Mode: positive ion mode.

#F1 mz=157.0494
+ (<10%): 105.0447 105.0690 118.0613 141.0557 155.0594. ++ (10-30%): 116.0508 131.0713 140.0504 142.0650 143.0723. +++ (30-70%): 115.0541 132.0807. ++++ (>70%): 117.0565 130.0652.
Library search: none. No formula scored well. By mass alone: 105.0447 C6H5N2+. tR 0.9 min.

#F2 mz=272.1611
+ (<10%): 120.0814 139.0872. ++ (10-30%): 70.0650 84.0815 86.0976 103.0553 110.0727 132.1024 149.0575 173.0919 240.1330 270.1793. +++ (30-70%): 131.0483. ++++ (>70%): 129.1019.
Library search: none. No formula scored well. By mass alone: 173.0919 C7H13N2O3+, 129.1019 C6H13N2O+, 70.0650 C4H8N+. tR 1.0 min.

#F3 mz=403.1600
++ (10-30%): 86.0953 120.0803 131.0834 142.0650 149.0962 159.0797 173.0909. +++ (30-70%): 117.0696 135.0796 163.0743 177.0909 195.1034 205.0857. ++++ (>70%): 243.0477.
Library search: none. No formula scored well. By mass alone: 149.0962 C10H13O+, 142.0650 C10H8N+, 120.0803 C8H10N+, 117.0696 C9H9+. Possible markers: 120.0803 (phenylalanine immonium). tR 1.0 min.

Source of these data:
Source given for the study: food metagenome
MS platform: maXis
Preparation in this study: Food samples extracted following Global FoodOmics protocol; analysed by untargeted LC-MS/MS on a maXis qTOF instrument; injection volume and dilution vary.
Material: Frederick (purple) passion fruit
Method: dilution 1x
Data set: GFOP - subsets - Qemistree
MassIVE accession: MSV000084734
